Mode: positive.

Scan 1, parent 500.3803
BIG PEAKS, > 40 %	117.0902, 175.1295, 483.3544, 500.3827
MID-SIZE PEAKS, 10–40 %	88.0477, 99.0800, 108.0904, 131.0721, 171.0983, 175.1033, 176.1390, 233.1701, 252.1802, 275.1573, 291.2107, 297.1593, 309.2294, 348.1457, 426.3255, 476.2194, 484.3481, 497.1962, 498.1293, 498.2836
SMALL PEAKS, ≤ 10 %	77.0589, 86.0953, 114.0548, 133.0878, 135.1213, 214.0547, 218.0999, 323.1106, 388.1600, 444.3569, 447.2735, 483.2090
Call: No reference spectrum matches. No formula scored well. Low-mass fragments fit 114.0548 C5H8NO2+, 86.0953 C5H12N+, 77.0589 C3H9O2+. Elutes at 4.4 min.

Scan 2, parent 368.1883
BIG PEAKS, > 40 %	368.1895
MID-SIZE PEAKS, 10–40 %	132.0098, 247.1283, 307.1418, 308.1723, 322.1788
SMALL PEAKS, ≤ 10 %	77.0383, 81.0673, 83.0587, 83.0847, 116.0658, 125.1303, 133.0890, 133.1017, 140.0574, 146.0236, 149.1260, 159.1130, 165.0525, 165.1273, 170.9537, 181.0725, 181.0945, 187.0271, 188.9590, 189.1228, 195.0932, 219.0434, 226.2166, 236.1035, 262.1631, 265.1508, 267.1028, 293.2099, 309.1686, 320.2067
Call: Ion formula probably C19H30NO4S+. This scan alone may not settle the call. Elutes at 4.4 min.

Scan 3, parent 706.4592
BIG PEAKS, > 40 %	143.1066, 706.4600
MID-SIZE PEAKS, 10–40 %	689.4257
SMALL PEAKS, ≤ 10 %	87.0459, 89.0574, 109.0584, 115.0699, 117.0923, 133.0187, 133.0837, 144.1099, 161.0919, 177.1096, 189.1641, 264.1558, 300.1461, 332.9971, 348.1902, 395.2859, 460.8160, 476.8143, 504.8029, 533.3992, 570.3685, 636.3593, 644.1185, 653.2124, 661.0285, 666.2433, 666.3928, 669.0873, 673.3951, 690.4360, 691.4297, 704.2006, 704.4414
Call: Ion formula probably C32H68NO15+. Estimated probability 0.60. Elutes at 4.4 min.
Assigned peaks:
706.4600 = C32H68NO15+ (precursor)
689.4257 = C32H65O15+ (NH3 lost)
189.1641 = C14H21+
143.1066 = C8H15O2+

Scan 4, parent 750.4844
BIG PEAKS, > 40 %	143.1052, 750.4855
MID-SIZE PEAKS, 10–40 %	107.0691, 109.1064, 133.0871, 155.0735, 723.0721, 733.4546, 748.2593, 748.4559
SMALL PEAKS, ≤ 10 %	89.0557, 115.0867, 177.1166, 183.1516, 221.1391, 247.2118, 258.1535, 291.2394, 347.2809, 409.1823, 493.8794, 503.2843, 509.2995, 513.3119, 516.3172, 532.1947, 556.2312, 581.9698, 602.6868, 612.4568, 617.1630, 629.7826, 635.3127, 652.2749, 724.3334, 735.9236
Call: C34H72NO16+; most likely C34H68O16 as [M+NH4]+. No structure assigned. This scan alone may not settle the call. Estimated probability 0.83. Elutes at 4.4 min.
Ranked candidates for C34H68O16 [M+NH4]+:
CCCCCC(=O)OCCOCCOCCOCCOCCOCCOCCOCCOCCOCCOCCOCCOCCOCCO (in silico), p=0.16
not listed, p=0.84
Assigned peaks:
750.4855 = C34H72NO16+ (precursor)
733.4546 = C34H69O16+ (NH3 lost)
409.1823 = C21H29O8+
221.1391 = C13H19NO2+•
143.1052 = C8H15O2+
107.0691 = C4H11O3+

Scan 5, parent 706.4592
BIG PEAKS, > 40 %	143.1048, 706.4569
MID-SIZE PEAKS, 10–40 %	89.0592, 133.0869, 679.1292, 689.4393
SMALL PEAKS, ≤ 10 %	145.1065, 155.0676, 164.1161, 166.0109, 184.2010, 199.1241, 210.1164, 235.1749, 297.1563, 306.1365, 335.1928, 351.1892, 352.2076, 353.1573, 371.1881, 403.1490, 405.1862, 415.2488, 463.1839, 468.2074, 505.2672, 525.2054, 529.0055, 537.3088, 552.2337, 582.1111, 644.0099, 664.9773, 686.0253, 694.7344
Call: Ion formula probably C32H68NO15+. This scan alone may not settle the call. Elutes at 4.4 min.

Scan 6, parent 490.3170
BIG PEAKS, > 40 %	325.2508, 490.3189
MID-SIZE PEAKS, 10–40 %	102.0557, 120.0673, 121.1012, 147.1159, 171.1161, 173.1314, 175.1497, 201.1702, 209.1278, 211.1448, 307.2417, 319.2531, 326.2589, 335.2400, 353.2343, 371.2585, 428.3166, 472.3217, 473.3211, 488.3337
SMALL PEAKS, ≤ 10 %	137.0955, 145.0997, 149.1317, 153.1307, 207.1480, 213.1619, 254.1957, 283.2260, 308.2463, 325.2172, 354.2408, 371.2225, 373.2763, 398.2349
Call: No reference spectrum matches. No formula scored well. Low-mass fragments fit 173.1314 C13H17+, 171.1161 C13H15+, 149.1317 C11H17+, 147.1159 C11H15+, 121.1012 C9H13+. Elutes at 4.4 min.

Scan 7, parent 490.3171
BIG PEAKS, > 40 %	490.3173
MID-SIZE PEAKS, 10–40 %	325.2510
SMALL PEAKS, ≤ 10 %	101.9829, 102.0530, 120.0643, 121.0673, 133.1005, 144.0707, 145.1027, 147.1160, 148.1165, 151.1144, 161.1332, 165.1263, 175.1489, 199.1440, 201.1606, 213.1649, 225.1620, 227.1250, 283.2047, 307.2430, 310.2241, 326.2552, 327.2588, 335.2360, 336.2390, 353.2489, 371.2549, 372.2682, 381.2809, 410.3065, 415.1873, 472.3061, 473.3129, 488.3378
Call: The ion is C28H44NO6+. This scan alone may not settle the call. Estimated probability 0.94. Elutes at 4.5 min.
Assigned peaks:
490.3173 = C28H44NO6+ (precursor)
473.3129 = C28H43NO5+•
472.3061 = C28H42NO5+ (H2O lost)
372.2682 = C27H34N+
371.2549 = C24H35O3+
325.2510 = C23H33O+
283.2047 = C20H27O+
225.1620 = C17H21+
165.1263 = C11H17O+
147.1160 = C11H15+
133.1005 = C10H13+
120.0643 = C4H10NO3+

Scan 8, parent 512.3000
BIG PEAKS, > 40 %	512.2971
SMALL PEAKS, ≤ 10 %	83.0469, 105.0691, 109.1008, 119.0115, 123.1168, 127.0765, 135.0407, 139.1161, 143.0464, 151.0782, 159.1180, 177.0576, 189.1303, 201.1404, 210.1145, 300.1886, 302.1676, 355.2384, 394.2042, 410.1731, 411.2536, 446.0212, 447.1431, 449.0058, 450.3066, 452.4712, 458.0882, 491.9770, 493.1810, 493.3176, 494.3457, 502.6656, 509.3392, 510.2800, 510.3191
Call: Ion formula probably C28H43NNaO6+. This scan alone may not settle the call. Elutes at 4.5 min.

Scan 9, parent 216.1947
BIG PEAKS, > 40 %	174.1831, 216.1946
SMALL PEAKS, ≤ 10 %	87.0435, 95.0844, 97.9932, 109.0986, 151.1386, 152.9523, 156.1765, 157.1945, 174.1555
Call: The ion is C12H26NO2+. This scan alone may not settle the call. Elutes at 4.5 min.

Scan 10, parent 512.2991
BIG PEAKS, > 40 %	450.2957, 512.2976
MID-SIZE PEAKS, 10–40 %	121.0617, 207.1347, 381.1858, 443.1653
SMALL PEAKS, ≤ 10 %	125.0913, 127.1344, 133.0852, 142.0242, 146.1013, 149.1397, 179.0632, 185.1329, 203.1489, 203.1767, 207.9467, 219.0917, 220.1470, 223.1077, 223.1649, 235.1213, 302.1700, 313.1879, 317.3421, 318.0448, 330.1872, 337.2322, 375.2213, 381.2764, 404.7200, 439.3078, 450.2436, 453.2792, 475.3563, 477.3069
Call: Ion formula probably C28H43NNaO6+. This scan alone may not settle the call. Elutes at 4.5 min.

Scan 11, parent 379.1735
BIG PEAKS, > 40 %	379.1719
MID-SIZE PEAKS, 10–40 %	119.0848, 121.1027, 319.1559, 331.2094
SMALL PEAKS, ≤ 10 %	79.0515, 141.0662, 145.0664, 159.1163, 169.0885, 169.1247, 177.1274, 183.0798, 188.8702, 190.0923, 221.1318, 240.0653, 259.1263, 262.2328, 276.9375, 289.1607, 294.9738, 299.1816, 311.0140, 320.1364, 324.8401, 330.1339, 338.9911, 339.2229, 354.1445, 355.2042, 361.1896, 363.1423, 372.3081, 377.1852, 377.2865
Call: The ion is C18H28NaO7+. This scan alone may not settle the call. Elutes at 4.5 min.

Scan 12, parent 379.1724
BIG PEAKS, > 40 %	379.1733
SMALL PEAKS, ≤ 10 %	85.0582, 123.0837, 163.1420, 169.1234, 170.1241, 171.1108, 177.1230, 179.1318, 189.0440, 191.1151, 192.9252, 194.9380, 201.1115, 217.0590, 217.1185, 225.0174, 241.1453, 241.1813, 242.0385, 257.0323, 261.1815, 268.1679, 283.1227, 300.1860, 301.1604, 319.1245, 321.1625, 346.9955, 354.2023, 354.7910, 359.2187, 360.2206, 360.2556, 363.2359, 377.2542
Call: Ion formula probably C18H28NaO7+. This scan alone may not settle the call. Elutes at 4.5 min.

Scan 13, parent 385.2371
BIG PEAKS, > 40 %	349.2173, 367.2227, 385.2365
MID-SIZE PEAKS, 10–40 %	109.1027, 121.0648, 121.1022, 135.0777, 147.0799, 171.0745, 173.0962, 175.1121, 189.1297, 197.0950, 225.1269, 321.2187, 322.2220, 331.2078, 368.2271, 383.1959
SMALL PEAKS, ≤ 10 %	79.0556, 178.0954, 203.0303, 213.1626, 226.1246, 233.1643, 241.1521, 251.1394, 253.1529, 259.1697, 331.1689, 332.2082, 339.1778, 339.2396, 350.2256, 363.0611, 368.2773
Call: The ion is C24H33O4+. This scan alone may not settle the call. Elutes at 4.6 min.

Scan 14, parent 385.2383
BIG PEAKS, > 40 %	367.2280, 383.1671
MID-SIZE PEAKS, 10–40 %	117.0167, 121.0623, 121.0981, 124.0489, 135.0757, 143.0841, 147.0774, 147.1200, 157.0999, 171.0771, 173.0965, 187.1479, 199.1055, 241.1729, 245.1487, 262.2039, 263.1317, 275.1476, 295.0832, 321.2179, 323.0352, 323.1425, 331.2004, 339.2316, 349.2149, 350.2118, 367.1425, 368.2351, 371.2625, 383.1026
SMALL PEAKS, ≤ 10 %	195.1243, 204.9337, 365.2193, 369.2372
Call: The ion is C24H33O4+. This scan alone may not settle the call. Some main peaks are unassigned, so the spectrum may be mixed. Elutes at 4.6 min.

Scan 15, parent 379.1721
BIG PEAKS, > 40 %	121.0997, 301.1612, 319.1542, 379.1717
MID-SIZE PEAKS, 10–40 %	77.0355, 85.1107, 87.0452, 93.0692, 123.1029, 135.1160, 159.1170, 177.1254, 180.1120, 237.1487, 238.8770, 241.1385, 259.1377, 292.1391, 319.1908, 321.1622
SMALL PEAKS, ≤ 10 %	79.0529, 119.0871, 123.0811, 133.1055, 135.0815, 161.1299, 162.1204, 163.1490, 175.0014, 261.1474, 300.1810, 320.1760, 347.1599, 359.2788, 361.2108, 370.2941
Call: Ion formula probably C18H28NaO7+. Estimated probability 0.71. Elutes at 4.6 min.
Assigned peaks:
379.1717 = C18H28NaO7+ (precursor)
319.1542 = C18H23O5+ (H5NaO2 lost)
261.1474 = C16H21O3+
237.1487 = C14H21O3+
177.1254 = C10H18NaO+
159.1170 = C12H15+
135.1160 = C10H15+
121.0997 = C9H13+
93.0692 = C7H9+

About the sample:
Source: Homo sapiens
Mass spectrometer: maXis impact HD
Method: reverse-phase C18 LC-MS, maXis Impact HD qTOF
Material: stool (fecal swab)
Extract: 90% ethanol-water
Title: American Gut Phase 1 - Metabolomics
